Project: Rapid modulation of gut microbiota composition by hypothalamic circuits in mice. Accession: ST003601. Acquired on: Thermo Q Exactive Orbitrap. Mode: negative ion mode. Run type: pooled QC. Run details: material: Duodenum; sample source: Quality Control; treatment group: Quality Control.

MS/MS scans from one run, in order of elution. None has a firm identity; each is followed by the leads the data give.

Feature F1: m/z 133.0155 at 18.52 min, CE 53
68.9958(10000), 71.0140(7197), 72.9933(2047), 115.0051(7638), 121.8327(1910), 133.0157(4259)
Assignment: Tentative composition C5HN4O-. A better scan would help confirm this. The spectrum may be mixed.

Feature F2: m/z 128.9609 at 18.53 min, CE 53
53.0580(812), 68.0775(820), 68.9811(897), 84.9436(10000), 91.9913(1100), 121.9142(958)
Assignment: Reads as inorganic or metal-containing ion. The spectrum may be mixed.

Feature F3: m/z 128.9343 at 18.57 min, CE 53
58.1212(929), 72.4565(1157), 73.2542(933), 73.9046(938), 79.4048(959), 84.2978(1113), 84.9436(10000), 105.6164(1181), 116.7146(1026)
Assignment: Reads as inorganic or metal-containing ion. A better scan would help confirm this.

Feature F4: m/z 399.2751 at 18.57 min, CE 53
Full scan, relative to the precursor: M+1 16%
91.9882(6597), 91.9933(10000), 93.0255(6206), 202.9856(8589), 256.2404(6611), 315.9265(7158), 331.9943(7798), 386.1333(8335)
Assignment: Tentative composition C22H39O6-. Some main peaks are unassigned, so the spectrum may be mixed.

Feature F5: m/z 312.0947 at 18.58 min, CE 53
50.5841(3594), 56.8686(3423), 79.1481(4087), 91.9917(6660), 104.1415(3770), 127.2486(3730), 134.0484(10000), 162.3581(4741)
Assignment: Tentative composition C11H14N5O6-. Some main peaks are unassigned, so the spectrum may be mixed.

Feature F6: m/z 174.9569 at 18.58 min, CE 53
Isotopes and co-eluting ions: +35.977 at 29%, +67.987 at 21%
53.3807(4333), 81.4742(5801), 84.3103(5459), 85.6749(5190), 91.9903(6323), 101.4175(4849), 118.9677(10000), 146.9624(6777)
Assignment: Reads as inorganic or metal-containing ion. A better scan would help confirm this.

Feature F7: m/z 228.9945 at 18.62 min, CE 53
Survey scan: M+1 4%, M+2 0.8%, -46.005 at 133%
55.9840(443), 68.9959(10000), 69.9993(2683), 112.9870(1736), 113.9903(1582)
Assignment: Tentative composition C4H3F6O4-. A better scan would help confirm this.
Assigned peaks: 68.9959: CF3-

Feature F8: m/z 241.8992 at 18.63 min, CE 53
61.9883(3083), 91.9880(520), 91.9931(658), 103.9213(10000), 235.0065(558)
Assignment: Reads as inorganic or metal-containing ion. A better scan would help confirm this.

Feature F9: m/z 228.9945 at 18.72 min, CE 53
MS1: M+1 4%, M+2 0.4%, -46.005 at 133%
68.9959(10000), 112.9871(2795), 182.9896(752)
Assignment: Tentative composition C4H3F6O4-.
Assigned peaks: 68.9959: CF3-; 182.9896: C3HF6O2- (CH2O2 lost)

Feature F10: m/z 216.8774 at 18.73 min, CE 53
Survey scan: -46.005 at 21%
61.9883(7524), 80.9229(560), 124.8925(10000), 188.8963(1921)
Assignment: Reads as inorganic or metal-containing ion.

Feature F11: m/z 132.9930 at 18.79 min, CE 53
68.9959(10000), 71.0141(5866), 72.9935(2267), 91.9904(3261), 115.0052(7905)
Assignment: Small ions: 71.0141 C3H3O2-. The spectrum may be mixed.

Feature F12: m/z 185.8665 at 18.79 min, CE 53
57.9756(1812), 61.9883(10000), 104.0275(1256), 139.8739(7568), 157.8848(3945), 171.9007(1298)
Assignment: Reads as inorganic or metal-containing ion. A better scan would help confirm this.

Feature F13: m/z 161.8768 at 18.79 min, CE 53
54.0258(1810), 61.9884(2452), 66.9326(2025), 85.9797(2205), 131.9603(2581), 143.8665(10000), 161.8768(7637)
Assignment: Reads as inorganic or metal-containing ion.

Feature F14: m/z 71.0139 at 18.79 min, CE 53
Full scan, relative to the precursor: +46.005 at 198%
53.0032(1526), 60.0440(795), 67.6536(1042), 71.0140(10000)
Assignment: Ion formula C3H3O2-; adduct and structure open. A better scan would help confirm this.

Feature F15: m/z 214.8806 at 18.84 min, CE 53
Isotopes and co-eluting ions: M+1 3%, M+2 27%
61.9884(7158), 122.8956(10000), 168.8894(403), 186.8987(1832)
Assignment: Reads as inorganic or metal-containing ion.

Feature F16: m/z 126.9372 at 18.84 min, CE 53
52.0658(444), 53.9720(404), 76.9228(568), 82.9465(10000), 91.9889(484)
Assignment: Reads as inorganic or metal-containing ion.

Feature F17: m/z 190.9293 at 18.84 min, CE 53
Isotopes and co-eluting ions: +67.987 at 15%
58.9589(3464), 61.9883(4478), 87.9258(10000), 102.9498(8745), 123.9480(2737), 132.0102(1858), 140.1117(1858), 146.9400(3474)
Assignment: Reads as inorganic or metal-containing ion.

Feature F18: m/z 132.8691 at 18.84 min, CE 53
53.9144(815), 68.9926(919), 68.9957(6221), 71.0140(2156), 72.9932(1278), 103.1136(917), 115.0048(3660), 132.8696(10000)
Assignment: No confident match or formula. The spectrum may be mixed.

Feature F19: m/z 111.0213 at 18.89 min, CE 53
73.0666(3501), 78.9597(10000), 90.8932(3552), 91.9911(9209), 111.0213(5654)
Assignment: Reads as inorganic or metal-containing ion.

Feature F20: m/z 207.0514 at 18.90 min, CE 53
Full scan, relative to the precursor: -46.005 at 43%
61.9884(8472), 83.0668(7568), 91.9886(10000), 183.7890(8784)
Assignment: Tentative composition C7H11O7-. A better scan would help confirm this. Some main peaks are unassigned, so the spectrum may be mixed.

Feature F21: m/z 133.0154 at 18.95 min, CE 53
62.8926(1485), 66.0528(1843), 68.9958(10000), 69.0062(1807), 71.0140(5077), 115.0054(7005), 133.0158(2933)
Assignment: Mass differences fit H2O to 115.0054. Small ions: 71.0140 C3H3O2-. The spectrum may be mixed.

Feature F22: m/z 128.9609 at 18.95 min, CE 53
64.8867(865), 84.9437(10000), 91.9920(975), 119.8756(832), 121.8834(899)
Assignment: Reads as inorganic or metal-containing ion. A better scan would help confirm this. The spectrum may be mixed.

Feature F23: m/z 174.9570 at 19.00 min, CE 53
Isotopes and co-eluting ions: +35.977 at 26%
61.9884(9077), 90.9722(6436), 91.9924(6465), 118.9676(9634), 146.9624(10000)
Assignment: Tentative composition C2H5ClO5P-. A better scan would help confirm this. Some main peaks are unassigned, so the spectrum may be mixed.

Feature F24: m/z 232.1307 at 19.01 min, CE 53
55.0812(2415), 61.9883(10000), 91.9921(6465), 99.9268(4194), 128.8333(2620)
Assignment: Tentative composition C9H18N3O4-. A better scan would help confirm this. Some main peaks are unassigned, so the spectrum may be mixed. The spectrum may be mixed.

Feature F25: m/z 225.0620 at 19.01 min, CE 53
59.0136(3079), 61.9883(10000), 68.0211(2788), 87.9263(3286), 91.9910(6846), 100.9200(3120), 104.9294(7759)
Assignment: Tentative composition C7H13O8-. This ion alone may not settle the call. Some main peaks are unassigned, so the spectrum may be mixed.
